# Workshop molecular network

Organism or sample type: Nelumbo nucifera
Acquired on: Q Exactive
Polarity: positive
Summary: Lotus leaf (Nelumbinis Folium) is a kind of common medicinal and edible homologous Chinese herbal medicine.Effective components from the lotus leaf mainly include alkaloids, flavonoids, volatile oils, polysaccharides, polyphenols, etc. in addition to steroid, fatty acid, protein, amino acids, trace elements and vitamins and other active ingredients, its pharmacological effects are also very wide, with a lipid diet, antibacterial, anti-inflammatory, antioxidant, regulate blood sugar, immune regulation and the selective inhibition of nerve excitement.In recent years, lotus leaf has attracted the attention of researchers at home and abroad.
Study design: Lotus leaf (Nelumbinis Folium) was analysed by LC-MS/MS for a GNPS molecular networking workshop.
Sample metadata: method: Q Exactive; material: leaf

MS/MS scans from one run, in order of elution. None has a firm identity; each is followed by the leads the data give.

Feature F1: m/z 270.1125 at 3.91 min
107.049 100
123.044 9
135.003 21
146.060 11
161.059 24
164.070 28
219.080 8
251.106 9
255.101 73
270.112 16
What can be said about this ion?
C16H16NO3+; most likely C16H15NO3 as [M+H]+. No structure assigned.
Peak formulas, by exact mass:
- 107.049 C7H7O+
- 123.044 C7H7O2+
- 146.060 C9H8NO+
- 161.059 C10H9O2+
- 164.070 C9H10NO2+
- 270.112 C16H16NO3+ (precursor)

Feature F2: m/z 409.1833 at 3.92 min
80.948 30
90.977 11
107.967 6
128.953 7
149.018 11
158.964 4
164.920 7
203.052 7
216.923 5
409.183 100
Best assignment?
C19H30NaO8+; most likely C19H30O8 as [M+Na]+. No structure assigned.

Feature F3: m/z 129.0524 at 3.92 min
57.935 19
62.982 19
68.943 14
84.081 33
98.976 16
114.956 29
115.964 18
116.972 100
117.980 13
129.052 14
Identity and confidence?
Formula: undetermined. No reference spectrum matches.

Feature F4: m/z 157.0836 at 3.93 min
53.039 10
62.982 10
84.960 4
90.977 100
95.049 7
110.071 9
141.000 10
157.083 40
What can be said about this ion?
Fragments with one fitting formula: 110.071 C5H8N3+. Formula: undetermined. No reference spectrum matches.

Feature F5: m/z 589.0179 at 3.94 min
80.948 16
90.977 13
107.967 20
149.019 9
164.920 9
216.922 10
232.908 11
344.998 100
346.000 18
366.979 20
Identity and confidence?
Likely inorganic or metal-containing ion.

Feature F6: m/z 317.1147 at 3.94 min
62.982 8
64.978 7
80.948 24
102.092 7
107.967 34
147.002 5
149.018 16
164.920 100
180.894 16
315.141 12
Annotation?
Best ion formula, uncertain: C16H22KO4+. Another ion of the same compound would help confirm this. Much of the strong signal is not assigned to this ion.

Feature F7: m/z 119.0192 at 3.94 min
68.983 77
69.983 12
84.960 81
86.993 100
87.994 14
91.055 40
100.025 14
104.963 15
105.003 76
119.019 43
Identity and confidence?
Probably not a sample metabolite as such: magnesium adduct ion, MgC2H7O4+.

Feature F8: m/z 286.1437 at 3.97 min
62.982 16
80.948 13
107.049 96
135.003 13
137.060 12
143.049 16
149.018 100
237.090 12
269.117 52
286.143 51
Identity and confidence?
The ion is C17H20NO3+.
Peak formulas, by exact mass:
- 107.049 C7H7O+
- 137.060 C8H9O2+
- 143.049 C10H7O+
- 237.090 C16H13O2+
- 269.117 C17H17O3+
- 286.143 C17H20NO3+ (precursor)

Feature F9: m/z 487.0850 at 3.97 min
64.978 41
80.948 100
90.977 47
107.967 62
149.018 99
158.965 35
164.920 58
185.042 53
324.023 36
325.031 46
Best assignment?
Likely inorganic or metal-containing ion.

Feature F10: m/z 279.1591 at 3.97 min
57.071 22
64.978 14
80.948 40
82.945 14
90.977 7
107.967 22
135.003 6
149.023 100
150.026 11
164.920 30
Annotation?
C16H23O4+; most likely C16H22O4 as [M+H]+. No structure assigned. Much of the strong signal is not assigned to this ion.

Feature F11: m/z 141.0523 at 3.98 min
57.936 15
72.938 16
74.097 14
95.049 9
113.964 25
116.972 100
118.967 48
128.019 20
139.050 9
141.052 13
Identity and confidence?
Formula: undetermined. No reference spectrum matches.

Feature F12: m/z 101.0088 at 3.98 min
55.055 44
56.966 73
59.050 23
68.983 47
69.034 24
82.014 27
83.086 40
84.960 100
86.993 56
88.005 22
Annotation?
Precursor loses CH4O to 68.983. Formula: undetermined. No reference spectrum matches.

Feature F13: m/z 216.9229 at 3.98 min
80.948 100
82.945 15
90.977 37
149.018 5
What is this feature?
Probably not a sample metabolite as such: salt cluster ion, C2O2ClF3Na3+.

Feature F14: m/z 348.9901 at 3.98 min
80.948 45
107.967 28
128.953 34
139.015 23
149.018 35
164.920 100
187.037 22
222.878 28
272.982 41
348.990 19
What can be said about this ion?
Likely inorganic or metal-containing ion.

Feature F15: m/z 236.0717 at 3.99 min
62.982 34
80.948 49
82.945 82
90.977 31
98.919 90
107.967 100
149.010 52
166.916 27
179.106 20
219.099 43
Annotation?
Formula: undetermined. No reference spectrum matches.

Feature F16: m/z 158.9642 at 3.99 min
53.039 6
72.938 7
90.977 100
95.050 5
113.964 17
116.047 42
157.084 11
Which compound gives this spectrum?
Likely inorganic or metal-containing ion.

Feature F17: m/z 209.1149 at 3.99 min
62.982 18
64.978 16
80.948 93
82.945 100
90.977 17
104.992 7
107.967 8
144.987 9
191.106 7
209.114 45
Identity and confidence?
Best ion formula, uncertain: C10H18NaO3+. The call may need more than this one scan. Much of the strong signal is not assigned to this ion.

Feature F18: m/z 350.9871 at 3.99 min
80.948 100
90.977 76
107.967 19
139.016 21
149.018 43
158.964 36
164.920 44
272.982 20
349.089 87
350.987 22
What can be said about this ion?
Likely inorganic or metal-containing ion.

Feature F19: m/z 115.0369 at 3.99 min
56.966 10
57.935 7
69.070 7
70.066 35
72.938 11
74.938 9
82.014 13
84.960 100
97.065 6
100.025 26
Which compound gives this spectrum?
Formula: undetermined. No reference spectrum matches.

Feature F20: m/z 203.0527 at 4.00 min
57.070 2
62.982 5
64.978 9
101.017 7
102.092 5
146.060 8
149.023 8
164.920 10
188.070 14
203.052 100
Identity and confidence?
The ion is C6H12NaO6+. May be an in-source fragment.

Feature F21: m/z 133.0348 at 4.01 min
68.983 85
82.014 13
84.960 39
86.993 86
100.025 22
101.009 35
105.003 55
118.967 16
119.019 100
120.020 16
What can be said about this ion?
Probably not a sample metabolite as such: magnesium adduct ion, MgC3H9O4+.

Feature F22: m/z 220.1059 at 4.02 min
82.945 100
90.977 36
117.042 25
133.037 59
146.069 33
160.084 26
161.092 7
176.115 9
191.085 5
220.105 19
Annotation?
Best ion formula, uncertain: C9H15N3NaO2+. The call may need more than this one scan.
Chance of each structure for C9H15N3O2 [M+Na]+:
- Hercynine, C[N+](C)(C)C(Cc1cnc[nH]1)C(=O)[O-], p=25%
- 2-[ethyl(methyl)amino]-3-(1H-imidazol-5-yl)propanoic acid, CCN(C)C(Cc1cnc[nH]1)C(=O)O, p=8%
- other, p=67%
Peak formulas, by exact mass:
- 117.042 C5H6N2Na+
- 133.037 C5H6N2NaO+
- 146.069 C6H9N3Na+
- 160.084 C7H11N3Na+
- 176.115 C8H15N3Na+
- 220.105 C9H15N3NaO2+ (precursor)

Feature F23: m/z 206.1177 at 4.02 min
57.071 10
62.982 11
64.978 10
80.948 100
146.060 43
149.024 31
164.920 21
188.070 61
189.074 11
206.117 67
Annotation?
Best ion formula, uncertain: C12H16NO2+. The call may need more than this one scan. Much of the strong signal is not assigned to this ion.

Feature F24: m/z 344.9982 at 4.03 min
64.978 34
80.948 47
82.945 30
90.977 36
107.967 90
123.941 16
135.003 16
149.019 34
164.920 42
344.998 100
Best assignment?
Likely inorganic or metal-containing ion.

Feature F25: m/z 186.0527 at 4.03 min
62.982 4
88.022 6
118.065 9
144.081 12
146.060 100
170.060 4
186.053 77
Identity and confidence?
Fragments with one fitting formula: 146.060 C9H8NO+, 118.065 C8H8N+. Formula: undetermined. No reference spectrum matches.

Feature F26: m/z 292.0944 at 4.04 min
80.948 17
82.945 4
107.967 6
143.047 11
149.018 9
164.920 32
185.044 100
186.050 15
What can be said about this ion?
C16H15NNaO3+; most likely C16H15NO3 as [M+Na]+. No structure assigned. Another ion of the same compound would help confirm this.
Peak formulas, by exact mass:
- 143.047 C8H8NaO+
- 185.044 C9H8NNaO2+•

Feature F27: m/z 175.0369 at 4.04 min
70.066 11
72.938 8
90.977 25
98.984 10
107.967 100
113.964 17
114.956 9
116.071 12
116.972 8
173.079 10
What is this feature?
Likely inorganic or metal-containing ion.

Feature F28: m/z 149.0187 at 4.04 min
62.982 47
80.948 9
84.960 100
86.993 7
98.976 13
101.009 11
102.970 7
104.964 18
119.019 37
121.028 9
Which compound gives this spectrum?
Likely inorganic or metal-containing ion.

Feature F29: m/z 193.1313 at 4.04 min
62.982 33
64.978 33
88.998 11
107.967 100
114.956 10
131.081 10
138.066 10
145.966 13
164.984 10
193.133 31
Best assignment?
Formula: undetermined. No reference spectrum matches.

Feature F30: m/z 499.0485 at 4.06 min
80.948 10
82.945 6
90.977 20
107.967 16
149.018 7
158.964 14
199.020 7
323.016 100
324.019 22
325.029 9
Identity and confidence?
C21H16NaO13+; most likely C21H16O13 as [M+Na]+. No structure assigned.

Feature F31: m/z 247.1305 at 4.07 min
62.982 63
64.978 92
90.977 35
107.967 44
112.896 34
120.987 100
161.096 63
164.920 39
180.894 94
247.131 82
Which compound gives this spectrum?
Best ion formula, uncertain: C13H20NaO3+. May be an in-source fragment. Much of the strong signal is not assigned to this ion.

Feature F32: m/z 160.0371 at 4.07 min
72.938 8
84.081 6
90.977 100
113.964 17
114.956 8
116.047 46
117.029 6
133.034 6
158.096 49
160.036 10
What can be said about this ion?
Precursor loses CO2 to 116.047. Formula: undetermined. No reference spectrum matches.

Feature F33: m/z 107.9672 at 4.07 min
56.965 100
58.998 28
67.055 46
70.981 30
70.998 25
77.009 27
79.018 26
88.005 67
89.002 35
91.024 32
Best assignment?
Formula: undetermined. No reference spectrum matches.

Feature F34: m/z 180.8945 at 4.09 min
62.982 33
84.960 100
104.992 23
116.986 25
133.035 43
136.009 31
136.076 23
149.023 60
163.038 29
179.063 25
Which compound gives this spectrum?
Formula: undetermined. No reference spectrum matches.
